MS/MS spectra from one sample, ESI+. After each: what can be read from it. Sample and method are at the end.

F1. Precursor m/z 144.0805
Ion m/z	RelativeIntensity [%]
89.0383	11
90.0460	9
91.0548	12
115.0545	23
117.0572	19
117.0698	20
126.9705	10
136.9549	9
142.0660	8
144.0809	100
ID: The ion is C10H10N+. RT = 104 s

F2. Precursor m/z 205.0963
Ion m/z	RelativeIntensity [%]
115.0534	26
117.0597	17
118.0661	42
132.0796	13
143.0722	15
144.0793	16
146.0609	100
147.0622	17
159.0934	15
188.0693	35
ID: Tentatively Tryptophan, NC(Cc1c[nH]c2ccccc12)C(=O)O (C11H12N2O2, [M+H]+). Class: Indoles and derivatives. This scan alone may not settle the call. RT = 80 s.
Peak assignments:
115.0534 C9H7+ (loss of C2H6N2O2)
118.0661 C8H8N+ (loss of C3H5NO2)
143.0722 C10H9N+•
146.0609 C9H8NO+ (loss of C2H5NO)
Candidates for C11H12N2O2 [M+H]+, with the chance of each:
Tryptophan, NC(Cc1c[nH]c2ccccc12)C(=O)O: 67%
none of these: 33%

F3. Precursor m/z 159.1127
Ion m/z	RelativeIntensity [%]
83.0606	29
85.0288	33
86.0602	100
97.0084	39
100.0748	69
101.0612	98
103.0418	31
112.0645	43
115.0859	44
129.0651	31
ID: Best ion formula, uncertain: C7H15N2O2+. Much of the strong signal is not assigned to this ion. RT = 56 s

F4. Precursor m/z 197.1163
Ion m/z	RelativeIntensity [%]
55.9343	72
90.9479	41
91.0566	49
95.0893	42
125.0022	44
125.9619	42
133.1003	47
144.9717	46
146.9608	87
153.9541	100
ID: Best ion formula, uncertain: C11H17O3+. Much of the strong signal is not assigned to this ion. RT = 29 s

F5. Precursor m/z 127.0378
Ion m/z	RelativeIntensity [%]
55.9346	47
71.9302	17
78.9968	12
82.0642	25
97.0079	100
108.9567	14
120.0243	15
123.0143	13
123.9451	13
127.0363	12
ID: Not annotated. RT = 169 s

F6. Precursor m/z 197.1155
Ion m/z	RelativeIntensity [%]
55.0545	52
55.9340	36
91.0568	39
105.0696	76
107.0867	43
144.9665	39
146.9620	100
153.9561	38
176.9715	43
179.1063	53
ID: Best ion formula, uncertain: C11H17O3+. This scan alone may not settle the call. Much of the strong signal is not assigned to this ion. RT = 71 s

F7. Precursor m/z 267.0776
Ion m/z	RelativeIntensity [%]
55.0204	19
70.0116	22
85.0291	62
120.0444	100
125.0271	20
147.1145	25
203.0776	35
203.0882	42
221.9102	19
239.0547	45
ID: Fragments with one fitting formula: 85.0291 C4H5O2+. RT = 65 s

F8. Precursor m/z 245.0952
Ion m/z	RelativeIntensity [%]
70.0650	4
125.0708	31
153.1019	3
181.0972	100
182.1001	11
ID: Tentatively Cyclo(L-Pro-OMet), C[S+]([O-])CCC1NC(=O)C2CCCN2C1=O or a related isomer (C10H16N2O3S, [M+H]+). RT = 62 s.
Peak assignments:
125.0708 C6H9N2O+
181.0972 C9H13N2O2+ (loss of CH4OS)
Candidates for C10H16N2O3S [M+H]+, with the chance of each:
Cyclo(L-Pro-OMet), C[S+]([O-])CCC1NC(=O)C2CCCN2C1=O: 63%
none of these: 37%

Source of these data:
Organism: Dictyotales
MS platform: UHPLC-ESI-MS qTof
Preparation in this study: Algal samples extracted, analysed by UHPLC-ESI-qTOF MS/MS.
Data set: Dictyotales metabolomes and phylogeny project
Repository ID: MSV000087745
